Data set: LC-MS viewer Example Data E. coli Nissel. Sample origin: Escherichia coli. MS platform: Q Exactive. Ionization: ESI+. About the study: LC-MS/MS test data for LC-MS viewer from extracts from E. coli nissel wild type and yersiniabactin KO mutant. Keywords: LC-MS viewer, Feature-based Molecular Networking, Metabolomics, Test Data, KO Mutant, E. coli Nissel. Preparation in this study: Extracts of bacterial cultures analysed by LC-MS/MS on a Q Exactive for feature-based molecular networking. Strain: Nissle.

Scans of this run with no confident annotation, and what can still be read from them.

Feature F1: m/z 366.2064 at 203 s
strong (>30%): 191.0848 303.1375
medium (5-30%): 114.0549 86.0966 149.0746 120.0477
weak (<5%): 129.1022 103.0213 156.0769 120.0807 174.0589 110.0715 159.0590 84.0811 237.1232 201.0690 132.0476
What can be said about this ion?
Small ions: 114.0549 C5H8NO2+, 86.0966 C5H12N+. Ranked ion formulas (unconfirmed): C15H32N3O5S+ (100% of fragment height).

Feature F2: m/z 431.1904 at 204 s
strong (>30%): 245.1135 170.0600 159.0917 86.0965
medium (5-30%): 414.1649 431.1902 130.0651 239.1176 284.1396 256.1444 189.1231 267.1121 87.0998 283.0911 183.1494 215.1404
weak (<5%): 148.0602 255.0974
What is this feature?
Tentatively NC(Cc1c[nH]c2ccccc12)C(=O)N1CCCC1C(=O)NC(CCC(=O)O)C(=O)O or a related isomer (C21H26N4O6, [M+H]+).
Candidates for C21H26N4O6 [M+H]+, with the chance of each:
- NC(Cc1c[nH]c2ccccc12)C(=O)N1CCCC1C(=O)NC(CCC(=O)O)C(=O)O, p=57%
- not listed, p=43%
Annotated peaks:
- 431.1902: C21H27N4O6+ precursor
- 414.1649: C21H24N3O6+
- 284.1396: C16H18N3O2+
- 283.0911: C12H15N2O6+
- 267.1121: C16H15N2O2+
- 256.1444: C15H18N3O+
- 255.0974: C11H15N2O5+
- 245.1135: C10H17N2O5+
- 239.1176: C15H15N2O+
- 189.1231: C8H17N2O3+
- 183.1494: C10H19N2O+
- 170.0600: C11H8NO+
- 159.0917: C10H11N2+
- 148.0602: C5H10NO4+
- 130.0651: C9H8N+
- 86.0965: C5H12N+

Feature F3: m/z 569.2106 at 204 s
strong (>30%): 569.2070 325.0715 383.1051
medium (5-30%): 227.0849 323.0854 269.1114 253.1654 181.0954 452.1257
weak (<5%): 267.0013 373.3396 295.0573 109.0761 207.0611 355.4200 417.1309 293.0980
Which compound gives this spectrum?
Small ions: 109.0761 C6H9N2+. Ranked ion formulas (unconfirmed): C27H34N2NaO10+ (91% of fragment height).

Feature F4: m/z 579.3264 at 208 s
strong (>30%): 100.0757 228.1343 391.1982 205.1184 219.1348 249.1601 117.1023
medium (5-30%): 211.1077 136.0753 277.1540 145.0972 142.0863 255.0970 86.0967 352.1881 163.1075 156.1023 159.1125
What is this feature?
Small ions: 163.1075 C6H15N2O3+, 156.1023 C8H14NO2+, 145.0972 C6H13N2O2+, 117.1023 C5H13N2O+, 86.0967 C5H12N+.

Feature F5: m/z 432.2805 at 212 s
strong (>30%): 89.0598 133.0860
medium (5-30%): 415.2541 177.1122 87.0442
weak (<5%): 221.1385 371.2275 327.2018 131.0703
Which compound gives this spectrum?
[M+NH4]+ of C18H38O10, probably Nonaethylene glycol, OCCOCCOCCOCCOCCOCCOCCOCCOCCO. Class: Organooxygen compounds.
Candidates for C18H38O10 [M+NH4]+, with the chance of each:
- Nonaethylene glycol, OCCOCCOCCOCCOCCOCCOCCOCCOCCO, p=88%
- not listed, p=12%
Annotated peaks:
- 415.2541: C18H39O10+
- 221.1385: C10H21O5+ (piece *CCOCCOCCOCCOCCO)
- 177.1122: C8H17O4+ (piece *CCOCCOCCOCCO)
- 133.0860: C6H13O3+ (piece *CCOCCOCCO)
- 89.0598: C4H9O2+ (piece *CCOCCO)
- 87.0442: C4H7O2+

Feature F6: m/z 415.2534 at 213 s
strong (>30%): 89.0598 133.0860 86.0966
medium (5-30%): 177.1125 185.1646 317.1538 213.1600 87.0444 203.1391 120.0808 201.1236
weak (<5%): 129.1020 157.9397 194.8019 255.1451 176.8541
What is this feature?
Small ions: 120.0808 C8H10N+, 89.0598 C4H9O2+, 87.0444 C4H7O2+, 86.0966 C5H12N+.

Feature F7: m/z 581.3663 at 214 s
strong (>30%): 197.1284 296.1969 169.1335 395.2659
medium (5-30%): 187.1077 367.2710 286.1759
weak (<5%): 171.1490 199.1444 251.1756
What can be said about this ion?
Unknown.

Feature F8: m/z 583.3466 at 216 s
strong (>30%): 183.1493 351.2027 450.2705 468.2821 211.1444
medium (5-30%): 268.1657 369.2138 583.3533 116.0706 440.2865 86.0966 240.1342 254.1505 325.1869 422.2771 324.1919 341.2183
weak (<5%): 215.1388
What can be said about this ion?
Small ions: 116.0706 C5H10NO2+, 86.0966 C5H12N+.

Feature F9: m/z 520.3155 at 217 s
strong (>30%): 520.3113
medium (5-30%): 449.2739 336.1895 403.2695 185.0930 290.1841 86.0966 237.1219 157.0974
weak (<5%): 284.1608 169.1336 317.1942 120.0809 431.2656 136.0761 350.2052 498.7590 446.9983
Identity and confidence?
Small ions: 157.0974 C7H13N2O2+, 136.0761 C8H10NO+, 120.0809 C8H10N+, 86.0966 C5H12N+.

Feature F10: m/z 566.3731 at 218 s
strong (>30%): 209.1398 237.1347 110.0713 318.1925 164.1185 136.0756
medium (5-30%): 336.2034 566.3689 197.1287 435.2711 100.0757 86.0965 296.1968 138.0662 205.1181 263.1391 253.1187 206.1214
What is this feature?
Small ions: 86.0965 C5H12N+.

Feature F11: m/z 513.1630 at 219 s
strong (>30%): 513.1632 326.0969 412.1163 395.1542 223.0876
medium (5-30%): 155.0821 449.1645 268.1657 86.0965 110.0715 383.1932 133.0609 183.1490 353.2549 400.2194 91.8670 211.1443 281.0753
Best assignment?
Small ions: 86.0965 C5H12N+.

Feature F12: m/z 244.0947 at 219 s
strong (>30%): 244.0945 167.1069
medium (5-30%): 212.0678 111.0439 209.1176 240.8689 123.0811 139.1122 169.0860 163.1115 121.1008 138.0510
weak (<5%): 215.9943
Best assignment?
Ion C12H15NNaO3+, likely [M+Na]+ of C12H15NO3; structure open.
Annotated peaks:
- 244.0945: C12H15NNaO3+ precursor
- 212.0678: C11H11NNaO2+
- 169.0860: C9H13O3+
- 167.1069: C10H15O2+
- 163.1115: C11H15O+
- 139.1122: C9H15O+
- 123.0811: C8H11O+
- 121.1008: C9H13+
- 111.0439: C6H7O2+

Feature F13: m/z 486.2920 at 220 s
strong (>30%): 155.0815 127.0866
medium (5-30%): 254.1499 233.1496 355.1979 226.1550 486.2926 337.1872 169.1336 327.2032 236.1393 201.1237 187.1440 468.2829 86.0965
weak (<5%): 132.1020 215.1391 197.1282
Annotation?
Ion C22H40N5O7+, likely [M+H]+ of C22H39N5O7; structure open.
Annotated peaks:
- 486.2926: C22H40N5O7+ precursor
- 468.2829: C22H38N5O6+
- 355.1979: C16H27N4O5+
- 337.1872: C16H25N4O4+
- 327.2032: C15H27N4O4+
- 254.1499: C12H20N3O3+
- 236.1393: C12H18N3O2+
- 233.1496: C10H21N2O4+
- 226.1550: C11H20N3O2+
- 201.1237: C9H17N2O3+
- 187.1440: C9H19N2O2+
- 169.1336: C9H17N2O+
- 155.0815: C7H11N2O2+
- 132.1020: C6H14NO2+
- 127.0866: C6H11N2O+
- 86.0965: C5H12N+

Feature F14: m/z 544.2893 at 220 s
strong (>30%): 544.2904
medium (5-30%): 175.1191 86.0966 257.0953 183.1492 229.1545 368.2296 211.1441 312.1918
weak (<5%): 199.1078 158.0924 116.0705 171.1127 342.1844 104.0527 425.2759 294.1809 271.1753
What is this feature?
Small ions: 158.0924 C6H12N3O2+, 116.0705 C5H10NO2+, 86.0966 C5H12N+.

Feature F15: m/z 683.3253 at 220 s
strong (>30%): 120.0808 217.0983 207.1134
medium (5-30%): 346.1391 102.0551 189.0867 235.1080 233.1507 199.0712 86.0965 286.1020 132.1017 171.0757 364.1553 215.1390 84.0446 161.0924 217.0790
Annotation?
Small ions: 171.0757 C7H11N2O3+, 120.0808 C8H10N+, 102.0551 C4H8NO2+, 86.0965 C5H12N+, 84.0446 C4H6NO+.

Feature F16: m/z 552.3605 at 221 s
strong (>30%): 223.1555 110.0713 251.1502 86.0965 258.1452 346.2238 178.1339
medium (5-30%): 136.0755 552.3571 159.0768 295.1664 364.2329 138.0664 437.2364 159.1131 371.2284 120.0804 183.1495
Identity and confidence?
Small ions: 120.0804 C8H10N+, 86.0965 C5H12N+.

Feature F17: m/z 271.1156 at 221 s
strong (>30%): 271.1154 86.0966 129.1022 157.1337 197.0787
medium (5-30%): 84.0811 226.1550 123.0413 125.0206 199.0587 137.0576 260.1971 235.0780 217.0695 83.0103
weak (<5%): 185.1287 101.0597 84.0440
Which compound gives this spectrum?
Small ions: 86.0966 C5H12N+, 84.0811 C5H10N+.

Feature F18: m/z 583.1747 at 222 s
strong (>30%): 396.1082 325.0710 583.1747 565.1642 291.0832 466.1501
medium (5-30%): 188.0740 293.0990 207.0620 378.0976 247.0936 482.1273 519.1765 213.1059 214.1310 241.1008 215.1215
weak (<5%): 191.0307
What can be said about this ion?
Losses from the precursor: H2O to 565.1642. Ranked ion formulas (unconfirmed): C29H31N2O9S+ (100% of fragment height).

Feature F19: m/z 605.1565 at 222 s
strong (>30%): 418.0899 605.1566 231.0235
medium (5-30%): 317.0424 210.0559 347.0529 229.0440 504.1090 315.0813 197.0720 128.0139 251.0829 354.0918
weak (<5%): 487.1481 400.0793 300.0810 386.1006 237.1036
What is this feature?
Ranked ion formulas (unconfirmed): C29H30N2NaO9S+ (100% of fragment height).

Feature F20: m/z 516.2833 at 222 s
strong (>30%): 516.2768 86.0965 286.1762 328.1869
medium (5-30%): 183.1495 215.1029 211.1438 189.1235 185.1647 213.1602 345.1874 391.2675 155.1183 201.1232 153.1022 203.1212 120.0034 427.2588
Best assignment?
Small ions: 155.1183 C8H15N2O+, 86.0965 C5H12N+.

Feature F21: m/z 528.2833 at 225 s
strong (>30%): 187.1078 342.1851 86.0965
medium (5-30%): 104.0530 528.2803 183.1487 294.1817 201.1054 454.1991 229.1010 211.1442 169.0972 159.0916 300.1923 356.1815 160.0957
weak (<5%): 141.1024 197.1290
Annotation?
Small ions: 159.0916 C10H11N2+, 86.0965 C5H12N+.

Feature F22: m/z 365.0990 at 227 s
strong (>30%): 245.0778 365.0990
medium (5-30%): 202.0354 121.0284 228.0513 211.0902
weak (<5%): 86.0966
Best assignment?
Ranked ion formulas (unconfirmed): C17H21N2O3S2+ (100% of fragment height). Top candidate: [M+H]+ of C17H20N2O3S2. Under C17H21N2O3S2+: peaks explained: 245.0778 C10H17N2OS2+, 228.0513 C10H14NOS2+, 211.0902 C10H15N2OS+, 202.0354 C8H12NOS2+, 121.0284 C7H5O2+, 86.0966 C5H12N+.

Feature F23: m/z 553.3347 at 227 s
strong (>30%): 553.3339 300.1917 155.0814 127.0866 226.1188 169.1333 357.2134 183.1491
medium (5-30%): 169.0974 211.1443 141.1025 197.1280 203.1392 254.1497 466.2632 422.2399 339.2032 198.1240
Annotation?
Small ions: 141.1025 C7H13N2O+. Ranked ion formulas (unconfirmed): C26H45N6O7+ (97% of fragment height).

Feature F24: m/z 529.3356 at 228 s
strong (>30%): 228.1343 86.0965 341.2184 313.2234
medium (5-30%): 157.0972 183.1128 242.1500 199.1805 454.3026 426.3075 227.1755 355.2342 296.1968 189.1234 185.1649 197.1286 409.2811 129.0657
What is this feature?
Losses from the precursor: C2H5NO2 to 454.3026. Small ions: 157.0972 C7H13N2O2+, 129.0657 C5H9N2O2+, 86.0965 C5H12N+.

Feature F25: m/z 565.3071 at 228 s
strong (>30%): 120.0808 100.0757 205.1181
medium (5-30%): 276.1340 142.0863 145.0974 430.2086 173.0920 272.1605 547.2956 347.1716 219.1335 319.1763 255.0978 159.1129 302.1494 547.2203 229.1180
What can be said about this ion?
Losses from the precursor: H2O to 547.2956. Small ions: 173.0920 C7H13N2O3+, 159.1129 C7H15N2O2+, 145.0974 C6H13N2O2+, 120.0808 C8H10N+. Ranked ion formulas (unconfirmed): C24H45N4O11+ (97% of fragment height).
